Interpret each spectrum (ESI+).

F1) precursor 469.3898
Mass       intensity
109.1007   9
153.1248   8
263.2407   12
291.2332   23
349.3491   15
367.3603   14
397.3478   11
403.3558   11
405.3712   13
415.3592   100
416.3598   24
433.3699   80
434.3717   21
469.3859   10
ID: Tentative composition C28H53O5+. Retention time: 324 s.
Annotated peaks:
- 109.1007: C8H13+
- 349.3491: C24H45O+ (C4H8O4 lost)
- 367.3603: C24H47O2+ (C4H6O3 lost)
- 397.3478: C28H45O+ (H8O4 lost)
- 403.3558: C27H47O2+ (CH6O3 lost)
- 405.3712: C27H49O2+ (CH2O2 + H2O lost)
- 415.3592: C28H47O2+ (3 H2O lost)
- 433.3699: C28H49O3+ (2 H2O lost)
- 469.3859: precursor

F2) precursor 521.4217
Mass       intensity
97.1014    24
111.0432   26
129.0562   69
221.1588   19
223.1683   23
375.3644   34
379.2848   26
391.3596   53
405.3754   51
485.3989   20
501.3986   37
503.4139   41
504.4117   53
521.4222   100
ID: Tentative composition C32H57O5+. A better scan would help confirm this. Retention time: 323 s.
Annotated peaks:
- 97.1014: C7H13+
- 111.0432: C6H7O2+
- 129.0562: C6H9O3+
- 223.1683: C14H23O2+
- 375.3644: C26H47O+ (C6H10O4 lost)
- 379.2848: C23H39O4+ (C9H18O lost)
- 391.3596: C26H47O2+ (C6H10O3 lost)
- 405.3754: C27H49O2+ (C5H8O3 lost)
- 485.3989: C32H53O3+ (2 H2O lost)
- 503.4139: C32H55O4+ (H2O lost)
- 521.4222: precursor

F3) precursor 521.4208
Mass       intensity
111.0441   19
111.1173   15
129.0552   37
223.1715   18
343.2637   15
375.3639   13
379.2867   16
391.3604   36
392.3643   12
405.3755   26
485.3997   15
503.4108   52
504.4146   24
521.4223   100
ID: Tentative composition C32H57O5+. A better scan would help confirm this. Retention time: 324 s.
Annotated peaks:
- 111.0441: C6H7O2+
- 111.1173: C8H15+
- 129.0552: C6H9O3+
- 223.1715: C14H23O2+
- 375.3639: C26H47O+ (C6H10O4 lost)
- 379.2867: C23H39O4+ (C9H18O lost)
- 391.3604: C26H47O2+ (C6H10O3 lost)
- 405.3755: C27H49O2+ (C5H8O3 lost)
- 485.3997: C32H53O3+ (2 H2O lost)
- 503.4108: C32H55O4+ (H2O lost)
- 521.4223: precursor

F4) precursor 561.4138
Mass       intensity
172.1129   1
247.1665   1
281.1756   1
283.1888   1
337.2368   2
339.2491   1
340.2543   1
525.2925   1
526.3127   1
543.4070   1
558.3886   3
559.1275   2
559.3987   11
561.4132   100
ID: Tentative composition C32H58NaO6+. A better scan would help confirm this. Retention time: 324 s.

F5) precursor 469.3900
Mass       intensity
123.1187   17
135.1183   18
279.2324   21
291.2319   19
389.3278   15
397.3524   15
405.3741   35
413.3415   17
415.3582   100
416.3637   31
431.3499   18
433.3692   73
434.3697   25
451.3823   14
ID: Tentative composition C28H53O5+. Retention time: 322 s.
Annotated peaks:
- 123.1187: C9H15+
- 135.1183: C10H15+
- 279.2324: C18H31O2+ (C10H22O3 lost)
- 389.3278: C22H45O5+ (C6H8 lost)
- 405.3741: C27H49O2+ (CH2O2 + H2O lost)
- 415.3582: C28H47O2+ (3 H2O lost)
- 433.3692: C28H49O3+ (2 H2O lost)
- 451.3823: C28H51O4+ (H2O lost)

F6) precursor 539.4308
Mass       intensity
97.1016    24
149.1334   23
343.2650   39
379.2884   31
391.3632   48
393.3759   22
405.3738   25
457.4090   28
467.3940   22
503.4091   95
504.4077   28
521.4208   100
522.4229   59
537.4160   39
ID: Tentative composition C32H59O6+. Retention time: 323 s.
Annotated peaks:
- 97.1016: C7H13+
- 149.1334: C11H17+
- 379.2884: C23H39O4+ (C9H20O2 lost)
- 393.3759: C26H49O2+ (C6H10O4 lost)
- 405.3738: C27H49O2+ (C5H10O4 lost)
- 457.4090: C31H53O2+ (CH6O4 lost)
- 467.3940: C32H51O2+ (H8O4 lost)
- 503.4091: C32H55O4+ (2 H2O lost)
- 521.4208: C32H57O5+ (H2O lost)
Chance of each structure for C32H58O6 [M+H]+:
- 13,20-dioxodotriacontanedioic acid, O=C(O)CCCCCCCCCCCC(=O)CCCCCCC(=O)CCCCCCCCCCCC(=O)O, p=0.17
- 2-octyl-4-oxo-6-(6-oxoheptadecyl)heptanedioic acid, CCCCCCCCCCCC(=O)CCCCCC(CC(=O)CC(CCCCCCCC)C(=O)O)C(=O)O, p=0.05
- other, p=0.78

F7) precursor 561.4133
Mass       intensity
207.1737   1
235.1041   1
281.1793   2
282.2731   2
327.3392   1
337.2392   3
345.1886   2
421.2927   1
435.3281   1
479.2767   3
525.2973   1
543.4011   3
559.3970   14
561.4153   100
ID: Tentative composition C32H58NaO6+. A better scan would help confirm this. Retention time: 323 s.

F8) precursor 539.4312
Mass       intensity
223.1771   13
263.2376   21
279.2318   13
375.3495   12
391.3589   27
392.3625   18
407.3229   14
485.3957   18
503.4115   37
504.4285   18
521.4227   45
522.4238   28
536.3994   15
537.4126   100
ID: Tentative composition C32H59O6+. A better scan would help confirm this. Retention time: 322 s.
Annotated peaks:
- 263.2376: C18H31O+
- 279.2318: C18H31O2+
- 375.3495: C22H47O4+ (C10H12O2 lost)
- 391.3589: C26H47O2+ (C6H12O4 lost)
- 485.3957: C32H53O3+ (3 H2O lost)
- 503.4115: C32H55O4+ (2 H2O lost)
- 521.4227: C32H57O5+ (H2O lost)

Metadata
Organism: Homo sapiens
Mass spectrometer: maXis
Preparation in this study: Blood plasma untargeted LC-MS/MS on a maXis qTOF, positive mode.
This injection: treatment: probe drugs (omeprazole, dextromethorphan, caffeine, midazolam); time: 030 min after dosing; clinical group: before antibiotics; material: blood plasma; method: LC-MS/MS positive mode maXis
Dataset: INN - Drug Metabolism Blood
